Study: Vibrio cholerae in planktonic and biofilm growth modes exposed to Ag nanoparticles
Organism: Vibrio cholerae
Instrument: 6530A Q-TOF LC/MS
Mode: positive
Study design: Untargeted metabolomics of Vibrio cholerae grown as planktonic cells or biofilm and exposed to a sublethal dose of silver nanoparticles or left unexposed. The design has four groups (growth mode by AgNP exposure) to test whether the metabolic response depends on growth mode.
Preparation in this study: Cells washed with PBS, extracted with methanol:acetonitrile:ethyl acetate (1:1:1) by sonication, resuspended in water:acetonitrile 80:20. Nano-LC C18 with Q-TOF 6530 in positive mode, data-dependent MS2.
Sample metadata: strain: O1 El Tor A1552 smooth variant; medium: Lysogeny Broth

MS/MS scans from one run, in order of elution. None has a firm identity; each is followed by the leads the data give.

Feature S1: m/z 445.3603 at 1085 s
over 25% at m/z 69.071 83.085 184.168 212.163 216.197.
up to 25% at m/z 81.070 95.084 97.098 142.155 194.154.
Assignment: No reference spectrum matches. No confident formula. Low-mass fragments fit 83.085 C6H11+.

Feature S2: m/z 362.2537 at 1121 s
over 25% at m/z 83.048 [C5H7O+] 180.169 208.170 226.180 [C13H24NO2+ (loss of C5H12O4)].
up to 25% at m/z 71.048 [C4H7O+] 83.081 97.104 110.089 163.147 [C12H19+ (loss of C6H17NO6)] 345.224 [C18H33O6+ (loss of NH3)].
Assignment: Tentative composition C18H36NO6+. (p = 0.70)

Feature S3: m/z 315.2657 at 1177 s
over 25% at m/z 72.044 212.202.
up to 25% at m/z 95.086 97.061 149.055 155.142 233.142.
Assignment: Tentative composition C17H35N2O3+. This scan alone may not settle the call.

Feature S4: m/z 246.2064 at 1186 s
over 25% at m/z 88.075 [C4H10NO+ (loss of C9H18O2)] 106.085 133.089 185.154 [C11H21O2+ (loss of C2H7NO)].
up to 25% at m/z 55.055 [C4H7+ (loss of C9H21NO3)] 57.067 69.065 71.082 104.069 119.064.
Assignment: Likely formula C13H27NO3 ([M+H]+, ion C13H28NO3+). This scan alone may not settle the call. (p = 0.84).
Possible structures for C13H27NO3 [M+H]+ (probability): N,N-bis(2-hydroxyethyl)nonanamide, CCCCCCCCC(=O)N(CCO)CCO: 0.44; none of these: 0.56

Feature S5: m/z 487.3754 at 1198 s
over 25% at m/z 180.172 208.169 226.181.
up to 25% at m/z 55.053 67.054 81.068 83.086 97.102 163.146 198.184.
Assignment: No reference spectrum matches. No confident formula. Low-mass fragments fit 67.054 C5H7+.

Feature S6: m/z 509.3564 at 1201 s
over 25% at m/z 266.174 [C15H24NO3+].
up to 25% at m/z 67.053 93.065 [C2H9N2O2+] 180.163 183.100 [C10H15O3+] 183.159 198.180 226.179 [C13H24NO2+] 227.956 248.155.
Assignment: Tentative composition C26H50N2NaO6+. Another ion of the same compound would help confirm this. (p = 0.79)

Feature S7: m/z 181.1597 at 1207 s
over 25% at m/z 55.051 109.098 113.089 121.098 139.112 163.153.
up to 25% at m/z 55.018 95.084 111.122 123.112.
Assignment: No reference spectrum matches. No confident formula. Precursor loses C3H6 to 139.112. Low-mass fragments fit 55.018 C3H3O+.

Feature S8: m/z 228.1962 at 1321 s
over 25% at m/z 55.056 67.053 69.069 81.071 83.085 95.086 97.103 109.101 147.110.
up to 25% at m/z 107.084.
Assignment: The ion is C13H26NO2+. This scan alone may not settle the call.

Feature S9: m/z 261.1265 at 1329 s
over 25% at m/z 81.070 [C6H9+ (loss of C5H12N2O3S)].
up to 25% at m/z 55.054 [C4H7+] 69.068 79.057 95.085 [C7H11+ (loss of C4H10N2O3S)] 129.049 243.262.
Assignment: Tentative composition C11H21N2O3S+. (p = 0.74)

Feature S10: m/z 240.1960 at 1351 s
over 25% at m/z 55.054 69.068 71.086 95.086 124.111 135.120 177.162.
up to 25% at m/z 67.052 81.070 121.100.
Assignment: The ion is C14H26NO2+.

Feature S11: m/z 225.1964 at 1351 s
over 25% at m/z 180.173 [C12H22N+ (loss of CH3NO)].
up to 25% at m/z 57.068 69.069 [C5H9+ (loss of C8H16N2O)] 83.085 [C6H11+ (loss of C7H14N2O)] 91.053 [C7H7+ (loss of C6H18N2O)] 109.094 110.093 124.111 [C8H14N+ (loss of C5H11NO)] 131.080 163.150.
Assignment: Likely formula C13H24N2O ([M+H]+, ion C13H25N2O+). Likely class: Carboxylic acids and derivatives. (p = 0.80)

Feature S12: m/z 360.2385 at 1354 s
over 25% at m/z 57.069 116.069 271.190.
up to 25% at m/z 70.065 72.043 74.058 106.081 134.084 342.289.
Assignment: Tentative composition C18H34NO6+.

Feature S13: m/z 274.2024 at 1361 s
over 25% at m/z 76.039 [C2H6NO2+ (loss of C12H22O2)].
up to 25% at m/z 57.073 69.072 81.071 83.086 [C6H11+ (loss of C8H17NO4)] 107.084 121.101 [C9H13+ (loss of C5H15NO4)] 163.145 181.160 209.949.
Assignment: Likely formula C14H27NO4 ([M+H]+, ion C14H28NO4+). This scan alone may not settle the call. (p = 0.87)

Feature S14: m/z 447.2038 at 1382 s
over 25% at m/z 55.013 77.039 [C6H5+] 105.070 [C8H9+] 133.064 [C9H9O+] 136.030.
up to 25% at m/z 97.098 379.057.
Assignment: Tentative composition C24H31O8+. This scan alone may not settle the call. (p = 0.69)

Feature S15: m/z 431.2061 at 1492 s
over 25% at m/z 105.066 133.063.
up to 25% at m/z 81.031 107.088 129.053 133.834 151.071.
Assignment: Tentative composition C24H31O7+. This scan alone may not settle the call. Much of the strong signal is not assigned to this ion.
